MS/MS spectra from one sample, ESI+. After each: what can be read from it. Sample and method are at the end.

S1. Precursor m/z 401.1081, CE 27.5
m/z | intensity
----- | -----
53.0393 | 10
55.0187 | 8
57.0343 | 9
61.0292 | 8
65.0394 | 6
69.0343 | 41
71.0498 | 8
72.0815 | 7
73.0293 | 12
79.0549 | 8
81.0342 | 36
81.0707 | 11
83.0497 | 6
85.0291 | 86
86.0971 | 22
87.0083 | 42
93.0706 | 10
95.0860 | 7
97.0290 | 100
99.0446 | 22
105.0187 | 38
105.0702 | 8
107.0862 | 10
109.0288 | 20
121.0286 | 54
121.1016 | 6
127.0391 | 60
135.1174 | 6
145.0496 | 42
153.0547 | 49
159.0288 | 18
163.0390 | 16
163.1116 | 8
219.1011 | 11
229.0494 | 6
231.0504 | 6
Small ions: 163.1116 C11H15O+, 159.0288 C6H7O5+, 153.0547 C8H9O3+, 145.0496 C6H9O4+, 135.1174 C10H15+, 127.0391 C6H7O3+, 121.1016 C9H13+, 109.0288 C6H5O2+, 105.0702 C8H9+, 105.0187 C3H5O4+, 99.0446 C5H7O2+, 97.0290 C5H5O2+, 95.0860 C7H11+, 83.0497 C5H7O+.

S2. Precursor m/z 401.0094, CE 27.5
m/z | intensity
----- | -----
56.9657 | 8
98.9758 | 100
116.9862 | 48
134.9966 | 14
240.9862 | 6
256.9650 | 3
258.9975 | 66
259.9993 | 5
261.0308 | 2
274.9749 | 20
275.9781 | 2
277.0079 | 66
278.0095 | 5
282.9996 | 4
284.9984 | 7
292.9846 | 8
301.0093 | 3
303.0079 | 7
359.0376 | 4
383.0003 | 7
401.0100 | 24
Likely calcium adduct ion: CaC13H15NO9S+.

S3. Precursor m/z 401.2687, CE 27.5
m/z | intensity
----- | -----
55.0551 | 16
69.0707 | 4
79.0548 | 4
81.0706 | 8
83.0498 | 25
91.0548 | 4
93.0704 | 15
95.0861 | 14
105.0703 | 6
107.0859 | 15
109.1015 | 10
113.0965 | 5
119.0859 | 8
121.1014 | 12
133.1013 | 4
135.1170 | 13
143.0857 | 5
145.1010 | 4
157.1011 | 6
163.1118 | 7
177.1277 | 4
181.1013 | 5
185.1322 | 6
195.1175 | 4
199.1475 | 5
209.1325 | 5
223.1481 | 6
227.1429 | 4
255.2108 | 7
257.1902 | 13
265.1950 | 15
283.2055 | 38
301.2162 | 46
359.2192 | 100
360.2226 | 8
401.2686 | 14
Ion formula probably C25H37O4+. Likely class: Prenol lipids.
Peaks:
m/z 55.0551 C4H7+
m/z 69.0707 C5H9+
m/z 81.0706 C6H9+
m/z 83.0498 C5H7O+
m/z 91.0548 C7H7+
m/z 93.0704 C7H9+
m/z 95.0861 C7H11+
m/z 105.0703 C8H9+
m/z 107.0859 C8H11+
m/z 109.1015 C8H13+
m/z 113.0965 C7H13O+
m/z 119.0859 C9H11+
m/z 121.1014 C9H13+
m/z 135.1170 C10H15+
m/z 143.0857 C11H11+
m/z 145.1010 C11H13+
m/z 157.1011 C12H13+
m/z 163.1118 C11H15O+
m/z 177.1277 C12H17O+
m/z 181.1013 C14H13+
m/z 185.1322 C14H17+
m/z 195.1175 C15H15+
m/z 199.1475 C15H19+
m/z 209.1325 C16H17+ (C9H20O4 lost)
m/z 223.1481 C17H19+ (C8H18O4 lost)
m/z 227.1429 C16H19O+ (C9H18O3 lost)
m/z 255.2108 C19H27+ (C6H10O4 lost)
m/z 257.1902 C18H25O+ (C7H12O3 lost)
m/z 265.1950 C20H25+ (C5H12O4 lost)
m/z 283.2055 C20H27O+ (C5H10O3 lost)
m/z 301.2162 C20H29O2+ (C5H8O2 lost)
m/z 401.2686 C25H37O4+ (precursor)
Ranked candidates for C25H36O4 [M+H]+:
Solidagolactone II, CC=C(C)C(=O)OC1CC(C)C(C)(CCC2=CC(=O)OC2)C2CCC=C(C)C12C, p=14%
CC=C(C)C(=O)OC1C2(C)C=CC13CCC1C(C)(C(=O)O)CCCC1(C)C3CC2, p=3%
something else, p=83%

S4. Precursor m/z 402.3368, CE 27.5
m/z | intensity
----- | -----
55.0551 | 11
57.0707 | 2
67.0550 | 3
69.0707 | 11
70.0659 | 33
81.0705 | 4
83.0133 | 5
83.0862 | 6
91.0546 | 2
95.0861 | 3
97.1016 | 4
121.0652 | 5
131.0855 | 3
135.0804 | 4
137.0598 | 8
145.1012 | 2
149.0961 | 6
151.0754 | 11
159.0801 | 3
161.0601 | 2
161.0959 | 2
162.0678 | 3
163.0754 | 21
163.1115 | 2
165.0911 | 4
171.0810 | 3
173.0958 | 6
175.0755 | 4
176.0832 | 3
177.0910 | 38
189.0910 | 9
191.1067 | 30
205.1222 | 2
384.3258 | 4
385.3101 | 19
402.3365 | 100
Ion C26H44NO2+, likely [M+H]+ of C26H43NO2; structure open.
Peaks:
m/z 55.0551 C4H7+
m/z 57.0707 C4H9+
m/z 67.0550 C5H7+
m/z 69.0707 C5H9+
m/z 70.0659 C4H8N+
m/z 81.0705 C6H9+
m/z 83.0133 C4H3O2+
m/z 83.0862 C6H11+
m/z 91.0546 C7H7+
m/z 95.0861 C7H11+
m/z 97.1016 C7H13+
m/z 121.0652 C8H9O+
m/z 131.0855 C10H11+
m/z 135.0804 C9H11O+
m/z 137.0598 C8H9O2+
m/z 145.1012 C11H13+
m/z 149.0961 C10H13O+
m/z 151.0754 C9H11O2+
m/z 159.0801 C11H11O+
m/z 161.0601 C10H9O2+
m/z 161.0959 C11H13O+
m/z 163.0754 C10H11O2+
m/z 163.1115 C11H15O+
m/z 165.0911 C10H13O2+
m/z 171.0810 C12H11O+
m/z 173.0958 C12H13O+
m/z 175.0755 C11H11O2+
m/z 177.0910 C11H13O2+
m/z 189.0910 C12H13O2+
m/z 191.1067 C12H15O2+
m/z 205.1222 C13H17O2+ (C13H27N lost)
m/z 384.3258 C26H42NO+ (H2O lost)
m/z 385.3101 C26H41O2+ (NH3 lost)
m/z 402.3365 C26H44NO2+ (precursor)

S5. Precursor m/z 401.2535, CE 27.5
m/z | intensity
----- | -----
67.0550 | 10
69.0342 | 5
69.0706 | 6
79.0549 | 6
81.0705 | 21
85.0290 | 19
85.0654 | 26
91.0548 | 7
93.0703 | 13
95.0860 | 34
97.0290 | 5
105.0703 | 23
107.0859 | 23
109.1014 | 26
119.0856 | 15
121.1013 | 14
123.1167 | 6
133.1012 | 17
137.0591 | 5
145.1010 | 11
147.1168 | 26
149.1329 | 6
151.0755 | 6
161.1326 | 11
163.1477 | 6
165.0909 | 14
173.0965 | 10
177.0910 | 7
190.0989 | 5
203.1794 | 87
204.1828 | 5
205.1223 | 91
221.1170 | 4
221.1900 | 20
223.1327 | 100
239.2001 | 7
Ion formula probably C21H37O7+.
Peaks:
m/z 67.0550 C5H7+
m/z 69.0342 C4H5O+
m/z 69.0706 C5H9+
m/z 79.0549 C6H7+
m/z 81.0705 C6H9+
m/z 85.0290 C4H5O2+
m/z 85.0654 C5H9O+
m/z 91.0548 C7H7+
m/z 93.0703 C7H9+
m/z 95.0860 C7H11+
m/z 97.0290 C5H5O2+
m/z 105.0703 C8H9+
m/z 107.0859 C8H11+
m/z 109.1014 C8H13+
m/z 119.0856 C9H11+
m/z 121.1013 C9H13+
m/z 123.1167 C9H15+
m/z 133.1012 C10H13+
m/z 137.0591 C8H9O2+
m/z 145.1010 C11H13+
m/z 147.1168 C11H15+
m/z 149.1329 C11H17+
m/z 151.0755 C9H11O2+
m/z 161.1326 C12H17+
m/z 163.1477 C12H19+
m/z 165.0909 C10H13O2+
m/z 173.0965 C12H13O+
m/z 177.0910 C11H13O2+
m/z 203.1794 C15H23+ (C6H14O7 lost)
m/z 205.1223 C13H17O2+ (C8H20O5 lost)
m/z 221.1900 C15H25O+ (C6H12O6 lost)
m/z 223.1327 C13H19O3+ (C8H18O4 lost)
m/z 239.2001 C15H27O2+ (C6H10O5 lost)

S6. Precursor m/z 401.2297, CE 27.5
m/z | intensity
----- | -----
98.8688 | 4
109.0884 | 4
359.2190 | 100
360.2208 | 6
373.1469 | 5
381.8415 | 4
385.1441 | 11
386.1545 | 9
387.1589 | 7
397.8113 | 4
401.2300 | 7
Ion formula probably C22H34NaO5+.
Peaks:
m/z 359.2190 C20H32NaO4+ (C2H2O lost)
m/z 401.2300 C22H34NaO5+ (precursor)

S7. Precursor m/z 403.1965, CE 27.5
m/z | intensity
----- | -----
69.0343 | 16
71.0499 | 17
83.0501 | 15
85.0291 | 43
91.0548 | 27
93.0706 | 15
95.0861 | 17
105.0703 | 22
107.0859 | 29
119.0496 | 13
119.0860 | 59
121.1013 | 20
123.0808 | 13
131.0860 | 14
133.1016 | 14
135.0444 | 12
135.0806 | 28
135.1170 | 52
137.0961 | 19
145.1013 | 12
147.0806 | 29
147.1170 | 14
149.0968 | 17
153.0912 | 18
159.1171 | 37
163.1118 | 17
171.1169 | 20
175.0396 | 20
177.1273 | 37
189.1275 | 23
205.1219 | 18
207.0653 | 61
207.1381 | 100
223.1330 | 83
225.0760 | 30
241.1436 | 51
Ion C19H31O9+, likely [M+H]+ of C19H30O9; structure open.
Peaks:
m/z 69.0343 C4H5O+
m/z 71.0499 C4H7O+
m/z 83.0501 C5H7O+
m/z 85.0291 C4H5O2+
m/z 91.0548 C7H7+
m/z 93.0706 C7H9+
m/z 95.0861 C7H11+
m/z 105.0703 C8H9+
m/z 107.0859 C8H11+
m/z 119.0496 C8H7O+
m/z 119.0860 C9H11+
m/z 121.1013 C9H13+
m/z 123.0808 C8H11O+
m/z 131.0860 C10H11+
m/z 133.1016 C10H13+
m/z 135.0444 C8H7O2+
m/z 135.0806 C9H11O+
m/z 135.1170 C10H15+
m/z 137.0961 C9H13O+
m/z 145.1013 C11H13+
m/z 147.0806 C10H11O+
m/z 147.1170 C11H15+
m/z 149.0968 C10H13O+
m/z 153.0912 C9H13O2+
m/z 159.1171 C12H15+
m/z 163.1118 C11H15O+
m/z 171.1169 C13H15+
m/z 175.0396 C10H7O3+
m/z 177.1273 C12H17O+
m/z 189.1275 C13H17O+
m/z 205.1219 C13H17O2+ (C6H14O7 lost)
m/z 207.0653 C11H11O4+ (C8H20O5 lost)
m/z 207.1381 C13H19O2+ (C6H12O7 lost)
m/z 223.1330 C13H19O3+ (C6H12O6 lost)
m/z 225.0760 C11H13O5+ (C8H18O4 lost)
m/z 241.1436 C13H21O4+ (C6H10O5 lost)

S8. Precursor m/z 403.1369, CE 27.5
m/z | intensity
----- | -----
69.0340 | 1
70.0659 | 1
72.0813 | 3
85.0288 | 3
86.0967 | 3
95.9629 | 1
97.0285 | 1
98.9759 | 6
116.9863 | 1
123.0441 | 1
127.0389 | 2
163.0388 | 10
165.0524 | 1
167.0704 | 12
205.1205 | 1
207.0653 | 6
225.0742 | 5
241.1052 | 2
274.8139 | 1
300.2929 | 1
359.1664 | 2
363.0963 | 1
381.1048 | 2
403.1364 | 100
Small ions: 167.0704 C9H11O3+, 127.0389 C6H7O3+, 123.0441 C7H7O2+, 97.0285 C5H5O2+, 86.0967 C5H12N+, 85.0288 C4H5O2+, 72.0813 C4H10N+, 69.0340 C4H5O+.

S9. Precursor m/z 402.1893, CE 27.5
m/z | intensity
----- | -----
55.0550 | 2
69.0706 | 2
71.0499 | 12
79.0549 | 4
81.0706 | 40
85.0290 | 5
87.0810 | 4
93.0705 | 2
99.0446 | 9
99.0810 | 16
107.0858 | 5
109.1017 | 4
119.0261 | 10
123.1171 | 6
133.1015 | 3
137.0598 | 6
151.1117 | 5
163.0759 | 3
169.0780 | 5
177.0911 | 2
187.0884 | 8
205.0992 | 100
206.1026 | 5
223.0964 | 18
Small ions: 137.0598 C8H9O2+, 123.1171 C9H15+, 99.0810 C6H11O+, 99.0446 C5H7O2+.

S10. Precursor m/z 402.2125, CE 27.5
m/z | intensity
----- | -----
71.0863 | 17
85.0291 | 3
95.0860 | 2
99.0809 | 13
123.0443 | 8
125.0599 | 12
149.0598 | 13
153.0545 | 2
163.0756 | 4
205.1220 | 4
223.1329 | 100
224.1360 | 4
Ion C19H32NO8+, likely [M+NH4]+ of C19H28O8; structure open.
Peaks:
m/z 71.0863 C5H11+
m/z 99.0809 C6H11O+
m/z 123.0443 C7H7O2+
m/z 125.0599 C7H9O2+
m/z 149.0598 C9H9O2+
m/z 163.0756 C10H11O2+
m/z 223.1329 C13H19O3+ (C6H13NO5 lost)

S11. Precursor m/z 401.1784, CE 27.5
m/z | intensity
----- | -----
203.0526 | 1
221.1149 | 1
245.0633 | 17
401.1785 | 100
Ion formula probably C17H30NaO9+.
Peaks:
m/z 203.0526 C6H12NaO6+ (C11H18O3 lost)
m/z 221.1149 C11H18NaO3+ (C6H12O6 lost)
m/z 245.0633 C8H14NaO7+ (C9H16O2 lost)
m/z 401.1785 C17H30NaO9+ (precursor)

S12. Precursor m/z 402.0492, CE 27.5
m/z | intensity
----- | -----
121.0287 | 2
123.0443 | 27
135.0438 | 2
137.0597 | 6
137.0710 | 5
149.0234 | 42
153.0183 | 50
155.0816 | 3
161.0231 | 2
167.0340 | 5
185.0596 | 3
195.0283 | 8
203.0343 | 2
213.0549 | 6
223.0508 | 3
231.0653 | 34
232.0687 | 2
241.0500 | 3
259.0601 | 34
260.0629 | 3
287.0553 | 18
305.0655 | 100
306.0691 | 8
Ion formula probably C15H16NO10S+.
Peaks:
m/z 123.0443 C7H7O2+
m/z 137.0597 C8H9O2+
m/z 149.0234 C8H5O3+
m/z 153.0183 C7H5O4+
m/z 167.0340 C8H7O4+
m/z 195.0283 C9H7O5+
m/z 213.0549 C13H9O3+ (C2H7NO7S lost)
m/z 231.0653 C13H11O4+ (C2H5NO6S lost)
m/z 259.0601 C14H11O5+ (CH5NO5S lost)
m/z 305.0655 C15H13O7+ (H3NO3S lost)

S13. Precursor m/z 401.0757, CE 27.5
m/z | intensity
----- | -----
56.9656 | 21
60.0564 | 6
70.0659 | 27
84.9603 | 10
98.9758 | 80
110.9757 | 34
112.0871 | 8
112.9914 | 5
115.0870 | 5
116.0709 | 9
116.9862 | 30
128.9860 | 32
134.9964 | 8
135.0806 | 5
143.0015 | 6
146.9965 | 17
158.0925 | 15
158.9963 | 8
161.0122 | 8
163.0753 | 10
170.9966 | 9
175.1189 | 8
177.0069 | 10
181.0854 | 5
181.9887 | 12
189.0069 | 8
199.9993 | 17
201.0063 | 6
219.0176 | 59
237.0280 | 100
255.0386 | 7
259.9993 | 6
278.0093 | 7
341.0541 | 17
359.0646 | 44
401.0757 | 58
Likely calcium adduct ion: CaC15H21O10+.

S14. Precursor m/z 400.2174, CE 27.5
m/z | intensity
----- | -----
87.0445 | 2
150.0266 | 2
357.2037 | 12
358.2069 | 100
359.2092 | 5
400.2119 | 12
Formula candidates: C16H34NO10+ (score 0.57, explains 51%). Top candidate: [M+NH4]+ of C16H30O10. Losses from the precursor: C2H2O to 358.2069.

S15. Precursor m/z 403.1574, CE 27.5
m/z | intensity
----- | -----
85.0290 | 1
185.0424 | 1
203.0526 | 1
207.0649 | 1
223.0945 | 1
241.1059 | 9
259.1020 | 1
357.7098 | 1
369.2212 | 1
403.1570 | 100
Ion C16H28NaO10+, likely [M+Na]+ of C16H28O10; structure open.

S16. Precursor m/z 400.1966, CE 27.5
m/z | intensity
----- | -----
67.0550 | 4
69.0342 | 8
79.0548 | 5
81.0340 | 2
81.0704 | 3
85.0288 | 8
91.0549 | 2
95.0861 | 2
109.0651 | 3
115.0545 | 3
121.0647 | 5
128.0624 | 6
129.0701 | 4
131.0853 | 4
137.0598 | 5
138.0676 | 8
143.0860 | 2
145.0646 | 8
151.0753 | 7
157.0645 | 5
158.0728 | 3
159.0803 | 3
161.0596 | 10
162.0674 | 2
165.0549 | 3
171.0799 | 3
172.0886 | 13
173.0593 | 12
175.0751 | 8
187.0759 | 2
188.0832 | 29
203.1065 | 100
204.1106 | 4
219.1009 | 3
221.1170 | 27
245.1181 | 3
Ion C19H30NO8+, likely [M+NH4]+ of C19H26O8; structure open.
Peaks:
m/z 67.0550 C5H7+
m/z 69.0342 C4H5O+
m/z 79.0548 C6H7+
m/z 85.0288 C4H5O2+
m/z 121.0647 C8H9O+
m/z 131.0853 C10H11+
m/z 137.0598 C8H9O2+
m/z 145.0646 C10H9O+
m/z 151.0753 C9H11O2+
m/z 157.0645 C11H9O+
m/z 161.0596 C10H9O2+
m/z 172.0886 C12H12O+•
m/z 173.0593 C11H9O2+
m/z 175.0751 C11H11O2+
m/z 188.0832 C12H12O2+•
m/z 203.1065 C13H15O2+ (C6H15NO6 lost)
m/z 221.1170 C13H17O3+ (C6H13NO5 lost)

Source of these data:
Source given for the study: Ardisia japonica
MS platform: Q Exactive
Project: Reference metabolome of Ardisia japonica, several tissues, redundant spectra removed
